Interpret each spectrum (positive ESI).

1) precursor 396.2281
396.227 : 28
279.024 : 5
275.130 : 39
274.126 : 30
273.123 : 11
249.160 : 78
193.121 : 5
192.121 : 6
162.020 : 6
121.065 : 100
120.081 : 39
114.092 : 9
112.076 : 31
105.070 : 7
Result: Tentatively COc1ccc(CNC(=O)C2CCN(C(=O)C(N)Cc3ccccc3)CC2)cc1 (C23H29N3O3, [M+H]+). Likely class: Carboxylic acids and derivatives. Observed at 2.4 min.
Assigned peaks: 396.227 C23H30N3O3+ (precursor); 275.130 C19H17NO+•; 273.123 C15H17N2O3+; 249.160 C14H21N2O2+; 193.121 C12H17O2+; 121.065 C8H9O+; 120.081 C8H10N+; 114.092 C6H12NO+; 112.076 C6H10NO+; 105.070 C8H9+
Possible structures for C23H29N3O3 [M+H]+ (probability): 0.63 COc1ccc(CNC(=O)C2CCN(C(=O)C(N)Cc3ccccc3)CC2)cc1; 0.37 something else

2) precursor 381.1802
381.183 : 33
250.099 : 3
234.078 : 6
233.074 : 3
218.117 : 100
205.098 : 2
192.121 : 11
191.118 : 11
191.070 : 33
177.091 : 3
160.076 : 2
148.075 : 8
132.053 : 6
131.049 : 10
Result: Tentative composition C22H25N2O4+. Observed at 2.6 min.
Assigned peaks: 381.183 C22H25N2O4+ (precursor); 218.117 C13H16NO2+; 191.118 C11H15N2O+; 191.070 C11H11O3+; 148.075 C9H10NO+; 131.049 C9H7O+
Possible structures for C22H24N2O4 [M+H]+ (probability): 0.13 CC(=O)c1cccc(NC(=O)CN2CCc3cc4c(cc3C2)OCCCO4)c1; 0.87 something else

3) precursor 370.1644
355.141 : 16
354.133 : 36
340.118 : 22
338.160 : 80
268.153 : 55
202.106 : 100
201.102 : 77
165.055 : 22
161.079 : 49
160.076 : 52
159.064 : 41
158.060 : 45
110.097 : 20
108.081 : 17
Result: By mass alone: 110.097 C7H12N+, 108.081 C7H10N+. Observed at 2.4 min.

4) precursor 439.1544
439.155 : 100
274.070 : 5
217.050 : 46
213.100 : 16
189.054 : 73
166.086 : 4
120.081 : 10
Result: By mass alone: 120.081 C8H10N+. Tentative formulas, best first: C20H27N2O7S+ (score 0.08, explains 100%). Observed at 3.2 min.

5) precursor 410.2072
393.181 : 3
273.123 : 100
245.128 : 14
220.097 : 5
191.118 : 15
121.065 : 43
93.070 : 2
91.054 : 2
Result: Tentatively COc1ccccc1CNC(=O)CCC(=O)N1CC2CC(C1)c1cccc(=O)n1C2 (C23H27N3O4, [M+H]+). Likely class: Lupin alkaloids. Observed at 2.3 min.
Assigned peaks: 273.123 C15H17N2O3+; 245.128 C14H17N2O2+; 220.097 C12H14NO3+; 191.118 C11H15N2O+; 121.065 C8H9O+
Possible structures for C23H27N3O4 [M+H]+ (probability): 0.51 COc1ccccc1CNC(=O)CCC(=O)N1CC2CC(C1)c1cccc(=O)n1C2; 0.49 something else

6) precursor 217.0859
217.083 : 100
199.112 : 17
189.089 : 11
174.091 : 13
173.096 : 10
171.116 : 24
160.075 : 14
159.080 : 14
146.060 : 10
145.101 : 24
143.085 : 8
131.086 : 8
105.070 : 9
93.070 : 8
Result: Neutral losses: CO2 to 173.096, C2H2O3 to 143.085, C3H2O3 to 131.086. By mass alone: 159.080 C11H11O+, 145.101 C11H13+, 131.086 C10H11+, 105.070 C8H9+, 93.070 C7H9+. Observed at 2.7 min.

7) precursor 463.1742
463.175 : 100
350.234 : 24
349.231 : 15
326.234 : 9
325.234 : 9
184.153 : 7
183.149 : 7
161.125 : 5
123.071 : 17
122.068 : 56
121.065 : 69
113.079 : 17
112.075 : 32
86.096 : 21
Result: [M+K]+ of C23H28N4O4; probably CCOc1ccc(NC(=O)CCNC(=O)N2CC3CC(C2)c2cccc(=O)n2C3)cc1 or a near isomer. Likely class: Lupin alkaloids. Another ion of the same compound would help confirm this. Observed at 3.0 min.
Assigned peaks: 463.175 C23H28KN4O4+ (precursor); 183.149 C10H19N2O+; 121.065 C8H9O+; 112.075 C6H10NO+; 86.096 C5H12N+

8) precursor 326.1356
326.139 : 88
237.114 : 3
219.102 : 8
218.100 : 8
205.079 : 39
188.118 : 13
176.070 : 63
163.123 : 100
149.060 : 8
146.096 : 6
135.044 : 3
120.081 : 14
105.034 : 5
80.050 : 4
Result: By mass alone: 163.123 C10H15N2+, 146.096 C10H12N+, 120.081 C8H10N+. Observed at 2.4 min.

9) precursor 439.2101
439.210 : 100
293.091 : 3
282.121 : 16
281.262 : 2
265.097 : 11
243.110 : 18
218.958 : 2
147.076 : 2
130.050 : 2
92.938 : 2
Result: [M+Na]+ of C25H28N4O2, probably Cc1ccc2[nH]c3c(c2c1)CN(C(=O)CN1CC2CC(C1)c1cccc(=O)n1C2)CC3. Likely class: Lupin alkaloids. Another ion of the same compound would help confirm this. Observed at 2.9 min.
Assigned peaks: 439.210 C25H28N4NaO2+ (precursor); 282.121 C14H17N3NaO2+; 265.097 C16H13N2O2+; 243.110 C12H16N2NaO2+; 130.050 C6H7N2Na+•

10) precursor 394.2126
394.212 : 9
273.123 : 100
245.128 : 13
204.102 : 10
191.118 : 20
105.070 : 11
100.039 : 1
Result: [M+H]+ of C23H27N3O3; probably CC(NC(=O)CCC(=O)N1CC2CC(C1)c1cccc(=O)n1C2)c1ccccc1 or a near isomer. Observed at 2.5 min.
Assigned peaks: 394.212 C23H28N3O3+ (precursor); 273.123 C15H17N2O3+; 245.128 C14H17N2O2+; 204.102 C12H14NO2+; 191.118 C11H15N2O+; 105.070 C8H9+
Possible structures for C23H27N3O3 [M+H]+ (probability): 0.42 CC(NC(=O)CCC(=O)N1CC2CC(C1)c1cccc(=O)n1C2)c1ccccc1; 0.58 something else

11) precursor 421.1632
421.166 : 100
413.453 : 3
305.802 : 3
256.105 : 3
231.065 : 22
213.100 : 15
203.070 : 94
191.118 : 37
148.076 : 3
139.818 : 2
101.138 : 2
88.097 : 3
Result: Tentative formulas, best first: C19H26N4O5P+ (score 0.09, explains 78%). Observed at 2.5 min.

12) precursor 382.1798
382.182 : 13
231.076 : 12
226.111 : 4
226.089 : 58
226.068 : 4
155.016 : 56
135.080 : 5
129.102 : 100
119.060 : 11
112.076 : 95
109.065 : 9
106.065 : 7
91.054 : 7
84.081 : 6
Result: By mass alone: 135.080 C9H11O+, 129.102 C6H13N2O+, 119.060 C7H7N2+, 112.076 C6H10NO+, 109.065 C7H9O+, 106.065 C7H8N+, 91.054 C7H7+, 84.081 C5H10N+. Tentative formulas, best first: C18H28N3O4S+ (score 0.28, explains 97%). Observed at 2.8 min.

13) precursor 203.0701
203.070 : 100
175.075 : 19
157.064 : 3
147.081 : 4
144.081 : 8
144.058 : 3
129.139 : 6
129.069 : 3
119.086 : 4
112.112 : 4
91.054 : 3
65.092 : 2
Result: Tentative composition C12H11O3+. Observed at 2.7 min.
Assigned peaks: 203.070 C12H11O3+ (precursor); 175.075 C11H11O2+ loss of CO; 157.064 C11H9O+ loss of CH2O2; 147.081 C10H11O+ loss of C2O2; 144.058 C10H8O+•; 129.069 C10H9+ loss of C2H2O3; 119.086 C9H11+ loss of C3O3; 91.054 C7H7+

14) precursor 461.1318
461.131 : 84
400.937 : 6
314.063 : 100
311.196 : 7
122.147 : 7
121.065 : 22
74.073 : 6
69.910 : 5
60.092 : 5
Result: By mass alone: 121.065 C8H9O+. Tentative formulas, best first: C23H22N2NaO7+ (score 0.46, explains 58%); C18H26N2O10P+ (score 0.11, explains 58%). Observed at 3.2 min.

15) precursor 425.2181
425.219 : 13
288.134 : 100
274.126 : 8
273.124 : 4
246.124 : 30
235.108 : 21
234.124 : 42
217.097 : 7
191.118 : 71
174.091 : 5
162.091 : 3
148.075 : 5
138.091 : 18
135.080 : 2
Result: [M+H]+ of C23H28N4O4; probably CCOc1ccc(NC(=O)CCNC(=O)N2CC3CC(C2)c2cccc(=O)n2C3)cc1 or a near isomer. Likely class: Lupin alkaloids. Observed at 3.0 min.
Assigned peaks: 425.219 C23H29N4O4+ (precursor); 288.134 C15H18N3O3+; 273.124 C15H17N2O3+; 246.124 C13H16N3O2+; 235.108 C12H15N2O3+; 234.124 C12H16N3O2+; 217.097 C12H13N2O2+; 191.118 C11H15N2O+; 174.091 C11H12NO+; 148.075 C9H10NO+; 138.091 C8H12NO+
Possible structures for C23H28N4O4 [M+H]+ (probability): 0.29 CCOc1ccc(NC(=O)CCNC(=O)N2CC3CC(C2)c2cccc(=O)n2C3)cc1; 0.71 something else

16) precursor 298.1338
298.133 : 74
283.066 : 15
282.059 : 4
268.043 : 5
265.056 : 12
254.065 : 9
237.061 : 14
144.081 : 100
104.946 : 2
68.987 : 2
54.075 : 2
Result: By mass alone: 144.081 C10H10N+. Tentative formulas, best first: C20H16N3+ (score 0.13, explains 31%). Observed at 2.9 min.

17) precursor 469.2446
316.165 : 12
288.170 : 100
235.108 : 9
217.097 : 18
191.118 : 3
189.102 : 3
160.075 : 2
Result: Tentatively COc1ccc(NC(=O)C(NC(=O)N2CC3CC(C2)c2cccc(=O)n2C3)C(C)C)cc1OC or a related isomer (C25H32N4O5, [M+H]+). Observed at 2.8 min.
Assigned peaks: 316.165 C17H22N3O3+; 288.170 C16H22N3O2+; 235.108 C12H15N2O3+; 217.097 C12H13N2O2+
Possible structures for C25H32N4O5 [M+H]+ (probability): 0.18 COc1ccc(NC(=O)C(NC(=O)N2CC3CC(C2)c2cccc(=O)n2C3)C(C)C)cc1OC; 0.05 COc1cc(NC(=O)C(NC(=O)N2CC3CC(C2)c2cccc(=O)n2C3)C(C)C)cc(OC)c1 (in silico); 0.77 something else

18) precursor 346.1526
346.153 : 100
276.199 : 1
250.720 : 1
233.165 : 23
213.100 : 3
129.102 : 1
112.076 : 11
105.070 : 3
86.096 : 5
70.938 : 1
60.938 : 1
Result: The ion is C19H21N3NaO2+. Another ion of the same compound would help confirm this. Observed at 2.4 min.

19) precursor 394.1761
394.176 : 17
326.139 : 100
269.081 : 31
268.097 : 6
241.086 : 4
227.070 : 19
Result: [M+H]+ of C22H23N3O4; probably Cc1coc2cc3oc(=O)c(CCC(=O)NCCCn4ccnc4)c(C)c3cc12 or a near isomer. Observed at 3.2 min.
Assigned peaks: 394.176 C22H24N3O4+ (precursor); 326.139 C19H20NO4+ loss of C3H4N2; 269.081 C16H13O4+; 268.097 C16H14NO3+; 227.070 C14H11O3+
Possible structures for C22H23N3O4 [M+H]+ (probability): 0.39 Cc1coc2cc3oc(=O)c(CCC(=O)NCCCn4ccnc4)c(C)c3cc12; 0.15 Cc1coc2c(C)c3oc(=O)c(CC(=O)NCCCn4ccnc4)c(C)c3cc12; 0.11 Cc1oc2cc3oc(=O)c(CC(=O)NCCCn4ccnc4)c(C)c3cc2c1C; 0.08 Cc1coc2c1c(C)cc1oc(=O)c(CC(=O)NCCCn3ccnc3)c(C)c12; 0.27 something else

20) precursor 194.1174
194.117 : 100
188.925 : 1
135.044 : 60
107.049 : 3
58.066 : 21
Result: Tentatively (4-carboxyphenyl)methyl-trimethylazanium, C[N+](C)(C)Cc1ccc(C(=O)O)cc1 or a related isomer (C11H16NO2, [M]+). Observed at 2.7 min.
Assigned peaks: 194.117 C11H16NO2+ (precursor); 135.044 C8H7O2+ loss of C3H9N; 107.049 C7H7O+ loss of C4H9NO; 58.066 C3H8N+
Possible structures for C11H16NO2 [M]+ (probability): 0.35 (4-carboxyphenyl)methyl-trimethylazanium, C[N+](C)(C)Cc1ccc(C(=O)O)cc1; 0.06 (3-carboxyphenyl)methyl-trimethylazanium, C[N+](C)(C)Cc1cccc(C(=O)O)c1; 0.59 something else

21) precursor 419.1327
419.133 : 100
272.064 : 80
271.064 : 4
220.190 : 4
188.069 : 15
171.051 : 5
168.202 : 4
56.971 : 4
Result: [M+Na]+ of C20H20N4O5; probably O=C1CN(C(=O)NCC(=O)NC(Cc2ccccc2)C(=O)O)c2ccccc2N1 or a near isomer. Another ion of the same compound would help confirm this. Observed at 2.5 min.
Assigned peaks: 419.133 C20H20N4NaO5+ (precursor); 272.064 C11H11N3NaO4+; 188.069 C9H11NNaO2+; 171.051 C5H7N4O3+

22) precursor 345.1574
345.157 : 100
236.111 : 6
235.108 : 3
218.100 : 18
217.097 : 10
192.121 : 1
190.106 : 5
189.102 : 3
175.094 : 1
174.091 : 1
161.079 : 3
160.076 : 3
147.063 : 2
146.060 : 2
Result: The ion is C20H22N2NaO2+. Another ion of the same compound would help confirm this. Observed at 3.1 min.

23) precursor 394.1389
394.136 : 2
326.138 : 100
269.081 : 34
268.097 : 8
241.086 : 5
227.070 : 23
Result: Tentative formulas, best first: C19H22F2N3O2S+ (score 0.22, explains 100%). Observed at 3.1 min.

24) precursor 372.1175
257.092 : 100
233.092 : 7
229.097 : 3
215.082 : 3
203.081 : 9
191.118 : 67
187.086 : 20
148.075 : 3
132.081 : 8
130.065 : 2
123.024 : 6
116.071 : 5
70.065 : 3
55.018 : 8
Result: By mass alone: 132.081 C9H10N+. Tentative formulas, best first: C16H17F3N3O4+ (score 0.10, explains 90%). Observed at 3.1 min.

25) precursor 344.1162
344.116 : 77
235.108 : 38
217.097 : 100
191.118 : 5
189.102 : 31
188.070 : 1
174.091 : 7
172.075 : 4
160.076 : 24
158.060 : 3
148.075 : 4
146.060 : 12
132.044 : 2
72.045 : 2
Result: Tentatively O=C(Nc1ccc(Cl)cc1)N1CC2CC(C1)c1cccc(=O)n1C2 or a related isomer (C18H18ClN3O2, [M+H]+). Likely class: Lupin alkaloids. Observed at 3.2 min.
Assigned peaks: 344.116 C18H19ClN3O2+ (precursor); 217.097 C12H13N2O2+; 191.118 C11H15N2O+; 189.102 C11H13N2O+; 174.091 C11H12NO+; 172.075 C11H10NO+; 160.076 C10H10NO+; 146.060 C9H8NO+
Possible structures for C18H18ClN3O2 [M+H]+ (probability): 0.20 O=C(Nc1ccc(Cl)cc1)N1CC2CC(C1)c1cccc(=O)n1C2; 0.11 O=C(Nc1cccc(Cl)c1)N1CC2CC(C1)c1cccc(=O)n1C2; 0.04 O=C(Nc1ccccc1Cl)N1CC2CC(C1)c1cccc(=O)n1C2; 0.65 something else

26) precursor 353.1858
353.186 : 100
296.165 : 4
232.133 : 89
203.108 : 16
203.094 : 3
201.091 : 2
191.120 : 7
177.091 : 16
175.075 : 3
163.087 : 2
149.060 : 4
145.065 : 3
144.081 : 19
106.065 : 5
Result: Tentatively CC1c2cc3c(cc2CCN1CC(=O)Nc1ccccc1)OCCCO3 (C21H24N2O3, [M+H]+). Observed at 3.1 min.
Assigned peaks: 353.186 C21H25N2O3+ (precursor); 296.165 C19H22NO2+ loss of C2H3NO; 232.133 C14H18NO2+; 177.091 C11H13O2+; 149.060 C9H9O2+; 144.081 C10H10N+; 106.065 C7H8N+
Possible structures for C21H24N2O3 [M+H]+ (probability): 0.55 CC1c2cc3c(cc2CCN1CC(=O)Nc1ccccc1)OCCCO3; 0.19 O=C(CN1CCCC1c1ccc2c(c1)OCCCO2)Nc1ccccc1; 0.26 something else

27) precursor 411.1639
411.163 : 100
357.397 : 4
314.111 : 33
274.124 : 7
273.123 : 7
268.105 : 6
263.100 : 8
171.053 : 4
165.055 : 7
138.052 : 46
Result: [M+Na]+ of C19H24N4O5; probably CC(C)C(NC(=O)N1CC(=O)Nc2ccccc21)C(=O)N1CCCC1C(=O)O or a near isomer. Likely class: Carboxylic acids and derivatives. Observed at 2.7 min.
Assigned peaks: 411.163 C19H24N4NaO5+ (precursor); 314.111 C14H17N3NaO4+ loss of C5H7NO; 273.123 C15H17N2O3+; 268.105 C13H15N3NaO2+; 263.100 C11H16N2NaO4+; 171.053 C8H8N2NaO+; 165.055 C9H9O3+; 138.052 C5H9NNaO2+
Possible structures for C19H24N4O5 [M+Na]+ (probability): 0.79 CC(C)C(NC(=O)N1CC(=O)Nc2ccccc21)C(=O)N1CCCC1C(=O)O; 0.21 something else

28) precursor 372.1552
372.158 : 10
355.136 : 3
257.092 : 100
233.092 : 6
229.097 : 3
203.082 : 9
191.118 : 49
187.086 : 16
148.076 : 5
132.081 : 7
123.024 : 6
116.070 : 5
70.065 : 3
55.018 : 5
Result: [M+H]+ of C19H21N3O5, probably O=C(O)C1CCCN1C(=O)CCN1C(=O)C2Cc3ccccc3CN2C1=O. Likely class: Carboxylic acids and derivatives. Observed at 3.2 min.
Assigned peaks: 372.158 C19H22N3O5+ (precursor); 257.092 C14H13N2O3+ from *C(=O)CCN1C(=O)C2Cc3ccccc3CN2C1=O; 233.092 C12H13N2O3+; 203.082 C11H11N2O2+ from *N1C(=O)C2Cc3ccccc3CN2C1=O; 191.118 C11H15N2O+; 187.086 C11H11N2O+; 148.076 C9H10NO+; 132.081 C9H10N+; 116.070 C5H10NO2+ from *N1CCCC1C(=O)O; 55.018 C3H3O+
Possible structures for C19H21N3O5 [M+H]+ (probability): 0.84 O=C(O)C1CCCN1C(=O)CCN1C(=O)C2Cc3ccccc3CN2C1=O; 0.16 something else

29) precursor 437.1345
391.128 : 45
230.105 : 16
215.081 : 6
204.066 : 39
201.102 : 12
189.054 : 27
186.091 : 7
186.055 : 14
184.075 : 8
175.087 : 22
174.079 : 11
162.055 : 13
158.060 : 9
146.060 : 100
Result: Tentatively CC(Oc1ccc2ccc(=O)oc2c1)C(=O)NC(Cc1c[nH]c2ccc(O)cc12)C(=O)O (C23H20N2O7, [M+H]+). Likely class: Carboxylic acids and derivatives. Observed at 2.9 min.
Assigned peaks: 391.128 C22H19N2O5+ loss of CH2O2; 230.105 C13H14N2O2+•; 215.081 C12H11N2O2+; 204.066 C11H10NO3+; 201.102 C12H13N2O+; 189.054 C11H9O3+; 186.091 C12H12NO+; 186.055 C11H8NO2+; 184.075 C12H10NO+; 175.087 C10H11N2O+; 174.079 C10H10N2O+•; 162.055 C9H8NO2+; 158.060 C10H8NO+; 146.060 C9H8NO+
Possible structures for C23H20N2O7 [M+H]+ (probability): 0.56 CC(Oc1ccc2ccc(=O)oc2c1)C(=O)NC(Cc1c[nH]c2ccc(O)cc12)C(=O)O; 0.44 something else

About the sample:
MS platform: Q Exactive
Preparation in this study: Natural product library mixture, with and without UV exposure, analysed by LC-MS on a Q Exactive.
Material: natural products mixture
Treatment: no UV (control)
Project: NIH Natural products mixture exposed to UV light
Tags: Natural Products
MassIVE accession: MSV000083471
